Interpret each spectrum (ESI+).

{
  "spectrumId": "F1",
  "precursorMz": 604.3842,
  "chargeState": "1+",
  "data": [[50.067,0.025],[74.973,0.032],[87.044,0.312,"C4H7O2+"],[88.967,0.033],[89.044,0.034],[121.065,0.133,"C8H9O+"],[163.075,0.163,"C10H11O2+"],[177.127,1.000,"C12H17O+ (*Cc1cc(C)c(O)c(C(C)(C)C)c1)"],[178.131,0.077],[207.102,0.550,"C12H15O3+"],[263.164,0.579,"C16H23O3+ (*CCOC(=O)CCc1cc(C)c(O)c(C(C)(C)C)c1)"],[289.139,0.036]]
}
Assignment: Likely Cc1cc(CCC(=O)OCCOCCOCCOC(=O)CCc2cc(C)c(O)c(C(C)(C)C)c2)cc(C(C)(C)C)c1O (C34H50O8, [M+NH4]+). Class: Benzene and substituted derivatives. (p = 0.85). Retention 9.7 min.
Candidates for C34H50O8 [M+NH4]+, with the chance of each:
- Cc1cc(CCC(=O)OCCOCCOCCOC(=O)CCc2cc(C)c(O)c(C(C)(C)C)c2)cc(C(C)(C)C)c1O: 0.85
- something else: 0.15

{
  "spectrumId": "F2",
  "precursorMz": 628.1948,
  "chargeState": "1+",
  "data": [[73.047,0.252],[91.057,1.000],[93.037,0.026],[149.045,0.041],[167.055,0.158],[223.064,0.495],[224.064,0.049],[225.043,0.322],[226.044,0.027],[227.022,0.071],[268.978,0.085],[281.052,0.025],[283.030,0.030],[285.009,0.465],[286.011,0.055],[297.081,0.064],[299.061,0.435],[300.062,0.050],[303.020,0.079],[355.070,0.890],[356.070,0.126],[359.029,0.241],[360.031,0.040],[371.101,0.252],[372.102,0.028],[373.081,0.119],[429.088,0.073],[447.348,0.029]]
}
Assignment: Reads as siloxane background ion. (p = 0.95). Retention 9.8 min.

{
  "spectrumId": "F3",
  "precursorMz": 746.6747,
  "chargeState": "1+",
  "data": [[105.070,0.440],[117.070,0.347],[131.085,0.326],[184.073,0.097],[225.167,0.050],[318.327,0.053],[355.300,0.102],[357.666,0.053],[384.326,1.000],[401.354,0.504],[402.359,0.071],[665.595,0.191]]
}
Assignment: Unassigned. Retention 9.8 min.

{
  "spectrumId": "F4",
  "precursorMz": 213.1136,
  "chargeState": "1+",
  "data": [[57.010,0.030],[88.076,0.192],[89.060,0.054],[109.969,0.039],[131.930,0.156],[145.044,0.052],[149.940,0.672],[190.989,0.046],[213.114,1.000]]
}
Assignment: Reads as inorganic or metal-containing ion. This scan alone may not settle the call. (p = 0.76). Retention 9.8 min.

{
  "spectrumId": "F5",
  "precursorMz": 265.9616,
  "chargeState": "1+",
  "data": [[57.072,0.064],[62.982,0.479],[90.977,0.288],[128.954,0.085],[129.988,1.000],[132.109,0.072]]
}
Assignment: Reads as inorganic or metal-containing ion. (p = 0.80). Retention 9.8 min.

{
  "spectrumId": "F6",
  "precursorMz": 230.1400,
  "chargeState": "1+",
  "data": [[54.006,0.032],[70.988,0.039],[89.871,0.044],[98.901,0.038],[121.973,0.059],[148.087,0.285,"C8H10N3+ (loss of C4H6N2)"],[189.113,0.222,"C10H13N4+ (loss of C2H3N)"],[230.141,1.000,"C12H16N5+ precursor"]]
}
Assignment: Best ion formula, uncertain: C12H16N5+. This scan alone may not settle the call. (p = 0.89). Retention 9.8 min.

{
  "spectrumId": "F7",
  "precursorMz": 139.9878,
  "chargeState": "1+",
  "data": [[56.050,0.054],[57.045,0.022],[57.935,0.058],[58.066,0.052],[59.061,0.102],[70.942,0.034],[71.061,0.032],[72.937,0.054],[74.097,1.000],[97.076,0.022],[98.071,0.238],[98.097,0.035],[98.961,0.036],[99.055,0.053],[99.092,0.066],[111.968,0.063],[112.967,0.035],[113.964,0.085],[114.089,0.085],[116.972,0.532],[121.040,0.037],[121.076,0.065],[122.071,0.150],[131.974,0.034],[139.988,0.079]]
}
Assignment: No confident match or formula. Retention 9.8 min.

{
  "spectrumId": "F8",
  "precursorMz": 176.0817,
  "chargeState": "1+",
  "data": [[58.066,0.443],[58.984,0.062],[88.022,0.363],[91.054,0.098,"C7H7+ (loss of C2H3N3O)"],[119.049,1.000,"C8H7O+ (loss of CH3N3)"],[135.091,0.091],[136.087,0.481],[137.071,0.143,"C7H9N2O+ (loss of C2HN)"],[137.082,0.105],[137.108,0.144],[150.102,0.135],[155.975,0.160],[160.087,0.139],[161.107,0.080]]
}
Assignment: Best ion formula, uncertain: C9H10N3O+. (p = 0.59). Retention 9.9 min.

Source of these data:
Organism: Homo sapiens
Acquired on: Q Exactive
Method: Kinetex 2.6 um C18
Extract: 80% ethanol
Dose: dilution factor 125
Material: serum (NIST SRM 1950)
Data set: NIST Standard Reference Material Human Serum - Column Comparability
